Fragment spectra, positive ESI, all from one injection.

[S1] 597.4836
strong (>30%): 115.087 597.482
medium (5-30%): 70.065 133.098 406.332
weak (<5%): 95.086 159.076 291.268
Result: Ion formula probably C34H65N2O6+. Likely class: Carboxylic acids and derivatives. Retention time: 15.0 min.
Assigned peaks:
  70.065 C4H8N+
  115.087 C5H11N2O+
  133.098 C5H13N2O2+
  406.332 C25H44NO3+
  597.482 C34H65N2O6+ (precursor)

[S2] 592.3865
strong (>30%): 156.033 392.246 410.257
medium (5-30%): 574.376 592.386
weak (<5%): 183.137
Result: Losses from the precursor: H2O to 574.376. Tentative formulas, best first: C33H55ClN3O4+ (100% of fragment height). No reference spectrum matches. Retention time: 16.0 min.

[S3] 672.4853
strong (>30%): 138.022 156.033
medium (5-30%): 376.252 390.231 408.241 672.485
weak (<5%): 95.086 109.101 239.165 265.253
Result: Tentative formulas, best first: C37H70NO7S+ (100% of fragment height). The first would be C37H69NO7S as [M+H]+. Assuming C37H70NO7S+: main product ions: 408.241 C19H38NO6S+, 390.231 C19H36NO5S+, 376.252 C19H38NO4S+, 156.033 C3H10NO4S+, 138.022 C3H8NO3S+, 95.086 C7H11+. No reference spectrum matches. Retention time: 16.3 min.

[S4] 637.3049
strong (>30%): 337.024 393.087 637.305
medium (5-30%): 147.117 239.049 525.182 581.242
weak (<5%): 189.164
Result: Tentatively CC(C)(C)c1ccc(OP2(=O)OCC3(CO2)COP(=O)(Oc2ccc(C(C)(C)C)cc2C(C)(C)C)OC3)c(C(C)(C)C)c1 (C33H50O8P2, [M+H]+). Retention time: 16.7 min.
Structure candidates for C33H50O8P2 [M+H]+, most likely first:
  CC(C)(C)c1ccc(OP2(=O)OCC3(CO2)COP(=O)(Oc2ccc(C(C)(C)C)cc2C(C)(C)C)OC3)c(C(C)(C)C)c1 (0.63)
  something else (0.37)
Assigned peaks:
  147.117 C11H15+
  189.164 C14H21+
  337.024 C11H15O8P2+
  393.087 C15H23O8P2+
  525.182 C25H35O8P2+
  581.242 C29H43O8P2+ (C4H8 lost)
  637.305 C33H51O8P2+ (precursor)

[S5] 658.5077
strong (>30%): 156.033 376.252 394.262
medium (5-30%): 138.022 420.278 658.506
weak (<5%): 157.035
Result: Tentative formulas, best first: C37H72NO6S+ (91% of fragment height). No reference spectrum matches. Retention time: 17.1 min.

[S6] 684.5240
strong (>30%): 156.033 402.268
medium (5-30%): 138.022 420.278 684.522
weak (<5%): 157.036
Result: Likely formula C39H73NO6S ([M+H]+, ion C39H74NO6S+). Retention time: 17.7 min.
Structure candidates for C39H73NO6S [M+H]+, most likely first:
  CCCCCCCCC=CCCCCCCCC(=O)NC(COC(=O)CCCCCCCC=CCCCCCCCC)CS(=O)(=O)O (in silico) (0.08)
  CCCCCCCCC=CCCCCCCCC(=O)N(CC(O)CS(=O)(=O)O)C(=O)CCCCCCCC=CCCCCCCCC (in silico) (0.03)
  something else (0.89)
Assigned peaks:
  138.022 C3H8NO3S+
  156.033 C3H10NO4S+
  402.268 C21H40NO4S+
  420.278 C21H42NO5S+
  684.522 C39H74NO6S+ (precursor)

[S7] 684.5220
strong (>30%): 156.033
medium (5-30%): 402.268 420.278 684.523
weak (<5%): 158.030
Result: Likely formula C39H73NO6S ([M+H]+, ion C39H74NO6S+). Retention time: 18.9 min.
Structure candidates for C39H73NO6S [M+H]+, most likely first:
  CCCCCCCCC=CCCCCCCCC(=O)NC(COC(=O)CCCCCCCC=CCCCCCCCC)CS(=O)(=O)O (in silico) (0.08)
  CCCCCCCCC=CCCCCCCCC(=O)N(CC(O)CS(=O)(=O)O)C(=O)CCCCCCCC=CCCCCCCCC (in silico) (0.03)
  something else (0.89)
Assigned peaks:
  156.033 C3H10NO4S+
  402.268 C21H40NO4S+
  420.278 C21H42NO5S+
  684.523 C39H74NO6S+ (precursor)

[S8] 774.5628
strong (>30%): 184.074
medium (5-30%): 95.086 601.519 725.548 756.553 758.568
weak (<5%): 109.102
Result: Likely the lipid PC 34:2;O (C42H80NO9P, [M+H]+). Retention time: 19.9 min.
Assigned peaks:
  95.086 C7H11+
  109.102 C8H13+
  184.074 C5H15NO4P+
  601.519 C39H69O4+
  756.553 C42H79NO8P+ (H2O lost)

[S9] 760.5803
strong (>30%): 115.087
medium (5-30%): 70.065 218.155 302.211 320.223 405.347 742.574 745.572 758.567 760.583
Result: Ion formula probably C42H83NO8P+. This scan alone may not settle the call. Retention time: 21.3 min.

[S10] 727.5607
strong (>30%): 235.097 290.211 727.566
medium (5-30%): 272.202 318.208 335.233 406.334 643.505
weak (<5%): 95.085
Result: By mass alone: 95.085 C7H11+. Tentative formulas, best first: C44H75N2O6+ (100% of fragment height). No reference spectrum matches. Retention time: 21.4 min.

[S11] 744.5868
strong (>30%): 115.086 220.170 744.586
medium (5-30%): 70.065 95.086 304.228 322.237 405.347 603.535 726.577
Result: By mass alone: 115.086 C5H11N2O+, 95.086 C7H11+, 70.065 C4H8N+. Formula: undetermined. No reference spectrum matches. Retention time: 22.3 min.

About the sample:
Organism or sample type: Epibacterium
Instrument: impact II
Strain: Cnat-2-28
Extract: Lyophilized
Medium: broth
Project: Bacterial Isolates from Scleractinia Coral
